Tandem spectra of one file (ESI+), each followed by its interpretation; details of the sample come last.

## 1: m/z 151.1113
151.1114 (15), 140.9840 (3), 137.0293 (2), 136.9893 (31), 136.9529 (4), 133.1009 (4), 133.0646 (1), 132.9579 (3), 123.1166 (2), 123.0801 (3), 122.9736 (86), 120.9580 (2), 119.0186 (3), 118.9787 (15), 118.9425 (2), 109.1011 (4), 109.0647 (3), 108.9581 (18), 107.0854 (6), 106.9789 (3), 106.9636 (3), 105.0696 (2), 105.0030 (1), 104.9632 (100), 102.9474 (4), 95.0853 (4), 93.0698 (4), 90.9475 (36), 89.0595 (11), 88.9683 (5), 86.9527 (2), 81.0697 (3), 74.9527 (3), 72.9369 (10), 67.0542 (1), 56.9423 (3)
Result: Tentative composition C10H15O+. Some main peaks are unassigned, so the spectrum may be mixed. It comes off at 0.9 min.

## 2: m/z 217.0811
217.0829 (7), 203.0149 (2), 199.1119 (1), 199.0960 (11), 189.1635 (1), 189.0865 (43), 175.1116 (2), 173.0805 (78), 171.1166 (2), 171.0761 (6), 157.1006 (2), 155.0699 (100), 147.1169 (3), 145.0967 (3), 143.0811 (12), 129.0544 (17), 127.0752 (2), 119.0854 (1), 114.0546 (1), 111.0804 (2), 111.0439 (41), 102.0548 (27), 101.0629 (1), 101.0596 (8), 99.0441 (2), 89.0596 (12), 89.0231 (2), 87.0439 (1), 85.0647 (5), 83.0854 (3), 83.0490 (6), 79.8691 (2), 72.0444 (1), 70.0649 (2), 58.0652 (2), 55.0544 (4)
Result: Losses from the precursor: CO to 189.0865, C2H2O3 to 143.0811. Likely formula C8H12N2O5 ([M+H]+, ion C8H13N2O5+). It comes off at 2.2 min.

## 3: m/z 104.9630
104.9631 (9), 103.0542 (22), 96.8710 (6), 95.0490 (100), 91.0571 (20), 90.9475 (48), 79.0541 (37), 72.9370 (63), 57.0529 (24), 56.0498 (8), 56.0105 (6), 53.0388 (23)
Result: Reads as iron adduct ion (FeCH5O2+). It comes off at 2.9 min.

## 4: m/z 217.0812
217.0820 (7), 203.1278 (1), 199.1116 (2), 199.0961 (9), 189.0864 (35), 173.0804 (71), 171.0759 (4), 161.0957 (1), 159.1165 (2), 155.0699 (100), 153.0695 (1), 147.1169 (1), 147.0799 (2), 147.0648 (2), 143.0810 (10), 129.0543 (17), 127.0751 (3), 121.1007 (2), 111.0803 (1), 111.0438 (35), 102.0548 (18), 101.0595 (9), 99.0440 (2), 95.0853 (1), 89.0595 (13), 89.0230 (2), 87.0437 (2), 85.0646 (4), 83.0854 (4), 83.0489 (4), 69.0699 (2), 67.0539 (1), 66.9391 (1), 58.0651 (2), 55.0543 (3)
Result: Losses from the precursor: CO to 189.0864. Likely formula C8H12N2O5 ([M+H]+, ion C8H13N2O5+). It comes off at 3.6 min.

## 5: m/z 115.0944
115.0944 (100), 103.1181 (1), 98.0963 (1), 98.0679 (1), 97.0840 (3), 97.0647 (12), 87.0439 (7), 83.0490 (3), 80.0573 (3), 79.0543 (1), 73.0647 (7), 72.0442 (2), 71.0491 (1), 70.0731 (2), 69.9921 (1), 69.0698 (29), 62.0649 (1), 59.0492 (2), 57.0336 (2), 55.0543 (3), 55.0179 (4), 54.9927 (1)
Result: Losses from the precursor: H2O to 97.0840, H2O + NH3 to 80.0573. It comes off at 4.1 min.

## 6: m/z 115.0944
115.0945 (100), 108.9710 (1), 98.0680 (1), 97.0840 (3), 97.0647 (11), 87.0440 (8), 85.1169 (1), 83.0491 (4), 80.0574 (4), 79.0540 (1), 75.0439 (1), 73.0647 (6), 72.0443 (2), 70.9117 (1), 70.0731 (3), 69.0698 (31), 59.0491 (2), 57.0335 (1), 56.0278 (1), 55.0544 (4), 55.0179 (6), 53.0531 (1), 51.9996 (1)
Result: Losses from the precursor: H2O + NH3 to 80.0574. It comes off at 4.5 min.

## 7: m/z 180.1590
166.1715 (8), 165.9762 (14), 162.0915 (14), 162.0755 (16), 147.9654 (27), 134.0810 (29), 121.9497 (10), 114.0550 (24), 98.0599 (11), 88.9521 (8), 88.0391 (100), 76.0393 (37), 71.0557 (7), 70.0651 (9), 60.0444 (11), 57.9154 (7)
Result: Not annotated. It comes off at 4.8 min.

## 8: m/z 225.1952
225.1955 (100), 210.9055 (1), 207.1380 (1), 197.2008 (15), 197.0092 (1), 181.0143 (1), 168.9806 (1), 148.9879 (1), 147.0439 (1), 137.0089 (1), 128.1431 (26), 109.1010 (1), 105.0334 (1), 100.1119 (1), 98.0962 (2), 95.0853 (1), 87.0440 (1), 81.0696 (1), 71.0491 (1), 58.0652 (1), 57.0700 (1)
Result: Losses from the precursor: CO to 197.2008. Tentative composition C13H25N2O+. It comes off at 9.2 min.

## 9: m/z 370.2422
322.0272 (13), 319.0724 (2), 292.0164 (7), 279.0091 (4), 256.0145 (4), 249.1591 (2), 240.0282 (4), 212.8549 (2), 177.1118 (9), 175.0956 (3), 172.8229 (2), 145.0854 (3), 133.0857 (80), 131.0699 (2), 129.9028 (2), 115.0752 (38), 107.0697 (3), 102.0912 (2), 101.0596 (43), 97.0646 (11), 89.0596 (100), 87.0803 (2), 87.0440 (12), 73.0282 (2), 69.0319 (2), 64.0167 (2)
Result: Likely formula C16H32O8 ([M+NH4]+, ion C16H36NO8+). It comes off at 12.5 min.
Chance of each structure: 1,4,7,10,13,16,19,22-octaoxacyclotetracosane, C1COCCOCCOCCOCCOCCOCCOCCO1 as [M+NH4]+, p=35% | NCCOCCOCCOCCOCCOCCOCCOCCO as [M+H]+, p=4% | none of these, p=61%

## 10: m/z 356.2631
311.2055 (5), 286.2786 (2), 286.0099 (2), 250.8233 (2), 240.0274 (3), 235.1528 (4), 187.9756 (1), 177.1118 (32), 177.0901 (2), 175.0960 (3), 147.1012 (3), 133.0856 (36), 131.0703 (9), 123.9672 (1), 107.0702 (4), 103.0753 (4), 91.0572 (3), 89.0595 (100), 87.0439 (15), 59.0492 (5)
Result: Tentative composition C16H38NO7+. Class: Organooxygen compounds. It comes off at 12.7 min.

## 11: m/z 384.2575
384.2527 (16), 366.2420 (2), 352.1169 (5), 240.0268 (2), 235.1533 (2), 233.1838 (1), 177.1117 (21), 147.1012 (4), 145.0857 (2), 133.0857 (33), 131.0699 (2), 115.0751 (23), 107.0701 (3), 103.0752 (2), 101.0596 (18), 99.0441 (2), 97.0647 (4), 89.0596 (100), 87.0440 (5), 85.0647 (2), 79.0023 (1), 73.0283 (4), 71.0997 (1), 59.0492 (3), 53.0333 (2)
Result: Likely formula C17H34O8 ([M+NH4]+, ion C17H38NO8+). It comes off at 13.4 min.
Chance of each structure for C17H34O8 [M+NH4]+: C=CCOCCOCCOCCOCCOCCOCCOCCO, p=11% | C=C(C)OCCOCCOCCOCCOCCOCCOCCO, p=6% | none of these, p=83%

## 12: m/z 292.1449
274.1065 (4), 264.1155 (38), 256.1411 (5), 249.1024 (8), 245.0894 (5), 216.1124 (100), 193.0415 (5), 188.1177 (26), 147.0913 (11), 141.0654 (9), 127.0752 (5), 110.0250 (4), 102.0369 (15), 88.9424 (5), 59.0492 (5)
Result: Fragments with one fitting formula: 147.0913 C9H11N2+, 141.0654 C6H9N2O2+, 59.0492 C3H7O+. It comes off at 13.6 min.

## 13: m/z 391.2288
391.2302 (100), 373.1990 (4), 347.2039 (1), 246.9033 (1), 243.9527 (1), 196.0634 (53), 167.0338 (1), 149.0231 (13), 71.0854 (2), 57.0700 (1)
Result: The ion is C17H36NaO8+. Another ion of the same compound would help confirm this. It comes off at 13.7 min.

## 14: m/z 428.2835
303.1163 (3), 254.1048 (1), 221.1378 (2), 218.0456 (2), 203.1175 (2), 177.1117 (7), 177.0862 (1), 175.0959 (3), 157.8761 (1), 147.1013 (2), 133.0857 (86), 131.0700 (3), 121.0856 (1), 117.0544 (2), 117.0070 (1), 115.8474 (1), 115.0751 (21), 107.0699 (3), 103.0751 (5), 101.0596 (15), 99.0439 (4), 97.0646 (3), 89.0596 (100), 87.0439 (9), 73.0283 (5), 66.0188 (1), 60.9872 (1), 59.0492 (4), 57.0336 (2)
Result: Tentative composition C19H42NO9+. It comes off at 13.7 min.
Chance of each structure for C19H38O9 [M+NH4]+: C=CCOCCOCCOCCOCCOCCOCCOCCOCCO, p=22% | none of these, p=78%

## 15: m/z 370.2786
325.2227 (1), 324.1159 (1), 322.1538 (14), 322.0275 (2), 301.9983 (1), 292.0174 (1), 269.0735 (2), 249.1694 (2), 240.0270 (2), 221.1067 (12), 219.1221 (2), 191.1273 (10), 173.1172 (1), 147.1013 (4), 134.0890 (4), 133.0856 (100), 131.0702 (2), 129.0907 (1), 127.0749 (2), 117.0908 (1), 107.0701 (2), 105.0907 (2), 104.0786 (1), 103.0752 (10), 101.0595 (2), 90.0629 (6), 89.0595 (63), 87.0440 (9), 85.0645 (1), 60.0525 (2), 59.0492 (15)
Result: Likely formula C17H36O7 ([M+NH4]+, ion C17H40NO7+). It comes off at 13.7 min.

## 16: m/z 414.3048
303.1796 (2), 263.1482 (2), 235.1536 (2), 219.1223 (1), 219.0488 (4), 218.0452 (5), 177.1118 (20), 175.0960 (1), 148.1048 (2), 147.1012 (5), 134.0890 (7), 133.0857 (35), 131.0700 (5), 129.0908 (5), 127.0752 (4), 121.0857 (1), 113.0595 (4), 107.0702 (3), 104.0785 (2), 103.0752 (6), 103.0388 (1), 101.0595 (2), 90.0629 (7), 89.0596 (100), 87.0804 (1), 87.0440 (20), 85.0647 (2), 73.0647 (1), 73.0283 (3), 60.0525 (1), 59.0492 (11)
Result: Likely formula C19H40O8 ([M+NH4]+, ion C19H44NO8+). Class: Organooxygen compounds. It comes off at 14.0 min.
Chance of each structure for C19H40O8 [M+NH4]+: CCC(C)COCCOCCOCCOCCOCCOCCOCCO, p=15% | CCCCCOCCOCCOCCOCCOCCOCCOCCO, p=8% | CC(C)CCOCCOCCOCCOCCOCCOCCOCCO, p=5% | none of these, p=72%

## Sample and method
Acquired on: Q Exactive HF
Extract: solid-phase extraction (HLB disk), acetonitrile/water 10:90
Method: LC-HRMS Q Exactive HF, positive mode
Material: river surface water
Setting: river, Luxembourg monitoring
Project: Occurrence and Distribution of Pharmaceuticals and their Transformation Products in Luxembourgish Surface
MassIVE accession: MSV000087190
